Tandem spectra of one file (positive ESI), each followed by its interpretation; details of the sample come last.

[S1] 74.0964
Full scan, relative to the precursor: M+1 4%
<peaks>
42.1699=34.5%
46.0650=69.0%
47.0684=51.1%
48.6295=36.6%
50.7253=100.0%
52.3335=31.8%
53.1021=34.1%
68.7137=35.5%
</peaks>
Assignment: Composition C4H12N+; not identified further. Possibly formed in the source. Much of the strong signal is not assigned to this ion. It comes off at 8.4 min. CE 35.

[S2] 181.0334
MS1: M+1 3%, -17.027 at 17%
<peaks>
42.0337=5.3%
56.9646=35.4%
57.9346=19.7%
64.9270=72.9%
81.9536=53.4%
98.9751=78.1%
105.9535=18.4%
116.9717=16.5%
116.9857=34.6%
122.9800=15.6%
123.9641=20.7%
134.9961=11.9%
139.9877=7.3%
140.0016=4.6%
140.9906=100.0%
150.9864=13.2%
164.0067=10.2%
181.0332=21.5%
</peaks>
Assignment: Likely inorganic or metal-containing ion. It comes off at 8.3 min. CE 35.

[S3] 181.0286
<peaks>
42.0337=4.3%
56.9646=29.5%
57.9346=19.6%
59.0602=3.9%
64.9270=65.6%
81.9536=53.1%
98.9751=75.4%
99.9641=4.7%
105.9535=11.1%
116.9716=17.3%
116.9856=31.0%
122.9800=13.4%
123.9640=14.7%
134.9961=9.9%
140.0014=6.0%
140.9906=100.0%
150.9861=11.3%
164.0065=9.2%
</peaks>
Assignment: Likely inorganic or metal-containing ion. The spectrum may be mixed. It comes off at 8.3 min. CE 35.

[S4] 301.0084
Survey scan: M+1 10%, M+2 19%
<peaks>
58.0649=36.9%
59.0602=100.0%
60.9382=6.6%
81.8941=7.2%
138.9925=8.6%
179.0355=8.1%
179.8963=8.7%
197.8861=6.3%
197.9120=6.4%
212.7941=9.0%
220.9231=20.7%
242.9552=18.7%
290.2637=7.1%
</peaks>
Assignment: Fragments with one fitting formula: 59.0602 C2H7N2+, 58.0649 C3H8N+. It comes off at 8.4 min. CE 35.

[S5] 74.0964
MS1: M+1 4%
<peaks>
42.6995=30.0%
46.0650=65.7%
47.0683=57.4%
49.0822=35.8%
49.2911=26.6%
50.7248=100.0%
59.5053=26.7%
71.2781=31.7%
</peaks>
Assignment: Composition C4H12N+; not identified further. Possibly formed in the source. Much of the strong signal is not assigned to this ion. It comes off at 8.5 min. CE 35.

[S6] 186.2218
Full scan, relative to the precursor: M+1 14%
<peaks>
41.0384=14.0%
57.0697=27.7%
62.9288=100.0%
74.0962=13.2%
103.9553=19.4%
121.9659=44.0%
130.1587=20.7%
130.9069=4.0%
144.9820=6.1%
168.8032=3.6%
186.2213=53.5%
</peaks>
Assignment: Composition C12H28N+; not identified further. Much of the strong signal is not assigned to this ion. It comes off at 8.7 min. CE 35.

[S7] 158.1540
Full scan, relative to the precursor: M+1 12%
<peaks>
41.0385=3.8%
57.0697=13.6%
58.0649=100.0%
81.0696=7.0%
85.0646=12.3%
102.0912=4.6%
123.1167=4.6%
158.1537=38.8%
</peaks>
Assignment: Tentatively 2,2,6,6-Tetramethyl-4-piperidinol, CC1(C)CC(O)CC(C)(C)N1 or a related isomer (C9H19NO, [M+H]+). It comes off at 8.4 min. CE 35.
Peak formulas, by exact mass: 158.1537 C9H20NO+ (precursor); 123.1167 C9H15+; 102.0912 C5H12NO+; 85.0646 C5H9O+; 81.0696 C6H9+; 58.0649 C3H8N+; 57.0697 C4H9+
Ranked candidates for C9H19NO [M+H]+: 2,2,6,6-Tetramethyl-4-piperidinol, CC1(C)CC(O)CC(C)(C)N1: 0.44; none of these: 0.56

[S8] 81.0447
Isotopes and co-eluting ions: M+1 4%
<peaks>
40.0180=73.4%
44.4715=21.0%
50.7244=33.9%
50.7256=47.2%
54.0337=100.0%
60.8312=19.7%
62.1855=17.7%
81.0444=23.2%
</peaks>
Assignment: Composition C4H5N2+; not identified further. It comes off at 8.7 min. CE 35.
Peak formulas, by exact mass: 81.0444 C4H5N2+ (precursor); 54.0337 C3H4N+; 40.0180 C2H2N+

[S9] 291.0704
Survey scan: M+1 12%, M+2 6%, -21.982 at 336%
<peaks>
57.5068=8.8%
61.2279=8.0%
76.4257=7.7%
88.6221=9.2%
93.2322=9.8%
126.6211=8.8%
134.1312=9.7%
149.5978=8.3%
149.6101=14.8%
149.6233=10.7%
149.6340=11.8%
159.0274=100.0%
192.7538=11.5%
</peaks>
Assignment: Composition C10H12N4NaO5+; not identified further. This ion alone may not settle the call. It comes off at 8.5 min. CE 35.
Peak formulas, by exact mass: 159.0274 C5H4N4NaO+

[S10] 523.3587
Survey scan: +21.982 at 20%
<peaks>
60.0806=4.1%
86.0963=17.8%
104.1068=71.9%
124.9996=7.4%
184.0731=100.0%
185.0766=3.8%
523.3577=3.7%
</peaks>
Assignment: Composition C26H53NO7P+; not identified further. What was isolated is the M+1 isotope of that ion. It comes off at 8.3 min. CE 35.

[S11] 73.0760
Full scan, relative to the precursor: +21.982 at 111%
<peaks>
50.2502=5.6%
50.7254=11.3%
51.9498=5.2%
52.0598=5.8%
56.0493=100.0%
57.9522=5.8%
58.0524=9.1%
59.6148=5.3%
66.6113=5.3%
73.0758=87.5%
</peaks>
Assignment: C3H9N2+; most likely C3H8N2 as [M+H]+. No structure assigned. It comes off at 8.5 min. CE 35.
Peak formulas, by exact mass: 73.0758 C3H9N2+ (precursor); 56.0493 C3H6N+
Ranked candidates for C3H8N2 [M+H]+: 1-(methylideneamino)ethanamine, C=NC(C)N: 0.12; 2-methylaziridin-2-amine, CC1(N)CN1: 0.10; imidazolidine, C1CNCN1: 0.06; none of these: 0.72

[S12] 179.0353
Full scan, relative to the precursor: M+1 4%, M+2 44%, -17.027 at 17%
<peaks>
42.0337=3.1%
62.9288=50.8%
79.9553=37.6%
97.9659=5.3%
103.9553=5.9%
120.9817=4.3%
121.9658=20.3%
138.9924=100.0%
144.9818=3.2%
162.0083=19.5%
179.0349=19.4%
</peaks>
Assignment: Likely inorganic or metal-containing ion. It comes off at 8.4 min. CE 35.

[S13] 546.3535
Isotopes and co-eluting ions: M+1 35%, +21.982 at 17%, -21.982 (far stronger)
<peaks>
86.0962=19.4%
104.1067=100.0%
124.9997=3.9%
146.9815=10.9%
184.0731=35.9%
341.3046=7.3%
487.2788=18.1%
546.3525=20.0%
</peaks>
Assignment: C26H54NNaO7P+; most likely C26H54NO7P as [M+Na]+. No structure assigned. Likely class: Glycerophospholipids. It comes off at 8.3 min. CE 35.
Peak formulas, by exact mass: 546.3525 C26H54NNaO7P+ (precursor); 487.2788 C23H45NaO7P+; 341.3046 C21H41O3+; 146.9815 C2H5NaO4P+; 104.1067 C5H14NO+; 86.0962 C5H12N+

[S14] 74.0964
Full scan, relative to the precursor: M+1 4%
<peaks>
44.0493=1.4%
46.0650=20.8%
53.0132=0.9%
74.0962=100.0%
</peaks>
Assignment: Composition C4H12N+; not identified further. Possibly formed in the source. It comes off at 8.3 min. CE 35.
Peak formulas, by exact mass: 74.0962 C4H12N+ (precursor); 46.0650 C2H8N+; 44.0493 C2H6N+

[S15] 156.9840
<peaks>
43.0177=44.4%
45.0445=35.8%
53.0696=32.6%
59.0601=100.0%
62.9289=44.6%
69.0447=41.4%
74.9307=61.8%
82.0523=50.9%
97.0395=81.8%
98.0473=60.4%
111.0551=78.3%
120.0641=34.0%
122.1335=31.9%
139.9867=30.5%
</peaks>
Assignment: Likely inorganic or metal-containing ion. A better scan would help confirm this. It comes off at 8.6 min. CE 35.

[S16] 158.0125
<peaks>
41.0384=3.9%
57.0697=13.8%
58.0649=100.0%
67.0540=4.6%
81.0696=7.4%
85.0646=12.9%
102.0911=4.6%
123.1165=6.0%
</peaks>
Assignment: Unknown. The spectrum may be mixed. It comes off at 8.5 min. CE 35.

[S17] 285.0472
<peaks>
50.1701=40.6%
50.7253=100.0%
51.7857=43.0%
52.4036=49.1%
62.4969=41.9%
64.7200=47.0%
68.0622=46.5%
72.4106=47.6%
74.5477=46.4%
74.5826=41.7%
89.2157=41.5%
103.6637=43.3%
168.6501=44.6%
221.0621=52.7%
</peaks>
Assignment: Ion formula probably C10H13N4O2S2+. A better scan would help confirm this. Much of the strong signal is not assigned to this ion. It comes off at 8.7 min. CE 35.

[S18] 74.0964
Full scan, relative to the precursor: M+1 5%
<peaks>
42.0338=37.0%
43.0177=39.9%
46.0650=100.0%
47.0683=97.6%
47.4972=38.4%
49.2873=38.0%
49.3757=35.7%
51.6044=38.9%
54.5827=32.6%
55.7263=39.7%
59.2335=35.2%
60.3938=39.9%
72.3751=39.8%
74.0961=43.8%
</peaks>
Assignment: Composition C4H12N+; not identified further. Much of the strong signal is not assigned to this ion. It comes off at 8.3 min. CE 35.

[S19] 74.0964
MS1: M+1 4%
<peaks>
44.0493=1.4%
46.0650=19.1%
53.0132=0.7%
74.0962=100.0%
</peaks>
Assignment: Composition C4H12N+; not identified further. Possibly formed in the source. It comes off at 8.6 min. CE 35.
Peak formulas, by exact mass: 74.0962 C4H12N+ (precursor); 46.0650 C2H8N+; 44.0493 C2H6N+

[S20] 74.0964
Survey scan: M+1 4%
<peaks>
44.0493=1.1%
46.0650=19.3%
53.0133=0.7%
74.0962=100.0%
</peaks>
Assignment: Composition C4H12N+; not identified further. Possibly formed in the source. It comes off at 8.5 min. CE 35.
Peak formulas, by exact mass: 74.0962 C4H12N+ (precursor); 46.0650 C2H8N+; 44.0493 C2H6N+

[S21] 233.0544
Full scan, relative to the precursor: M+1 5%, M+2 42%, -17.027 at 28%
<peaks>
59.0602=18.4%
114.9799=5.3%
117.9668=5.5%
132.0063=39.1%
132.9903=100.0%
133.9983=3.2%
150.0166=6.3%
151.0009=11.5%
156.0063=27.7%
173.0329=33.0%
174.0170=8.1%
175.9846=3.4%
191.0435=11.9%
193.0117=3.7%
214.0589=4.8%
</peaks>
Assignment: Precursor loses C2H2O to 191.0435, C2H4O2 to 173.0329. Fragments with one fitting formula: 59.0602 C2H7N2+. It comes off at 8.4 min. CE 35.

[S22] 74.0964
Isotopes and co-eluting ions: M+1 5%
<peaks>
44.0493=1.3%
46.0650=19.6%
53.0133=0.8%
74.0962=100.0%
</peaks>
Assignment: Composition C4H12N+; not identified further. Possibly formed in the source. It comes off at 8.7 min. CE 35.
Peak formulas, by exact mass: 74.0962 C4H12N+ (precursor); 46.0650 C2H8N+; 44.0493 C2H6N+

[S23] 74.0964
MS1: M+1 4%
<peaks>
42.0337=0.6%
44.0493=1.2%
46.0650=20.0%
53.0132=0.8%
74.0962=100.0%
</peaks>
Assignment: Composition C4H12N+; not identified further. Possibly formed in the source. It comes off at 8.5 min. CE 35.
Peak formulas, by exact mass: 74.0962 C4H12N+ (precursor); 46.0650 C2H8N+; 44.0493 C2H6N+

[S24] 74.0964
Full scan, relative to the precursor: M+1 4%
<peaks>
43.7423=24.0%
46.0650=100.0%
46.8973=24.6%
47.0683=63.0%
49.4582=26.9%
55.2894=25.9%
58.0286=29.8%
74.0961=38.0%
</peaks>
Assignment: Composition C4H12N+; not identified further. Possibly formed in the source. Much of the strong signal is not assigned to this ion. It comes off at 8.6 min. CE 35.

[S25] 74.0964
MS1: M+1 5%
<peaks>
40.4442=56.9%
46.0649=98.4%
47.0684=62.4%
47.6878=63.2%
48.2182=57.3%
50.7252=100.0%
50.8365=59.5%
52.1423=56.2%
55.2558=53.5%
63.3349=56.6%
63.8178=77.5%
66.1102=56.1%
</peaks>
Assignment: Composition C4H12N+; not identified further. Possibly formed in the source. Much of the strong signal is not assigned to this ion. It comes off at 8.7 min. CE 35.

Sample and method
Source: Homo sapiens
Mass spectrometer: Thermo Orbitrap Fusion Lumos Tribrid
Run details: method: HILIC positive mode; treatment: rapamycin (mTOR inhibitor); material: CAR-T cells; health: leukemia, short-term responder to CD19 CAR T therapy; outcome: Short term responders
Study: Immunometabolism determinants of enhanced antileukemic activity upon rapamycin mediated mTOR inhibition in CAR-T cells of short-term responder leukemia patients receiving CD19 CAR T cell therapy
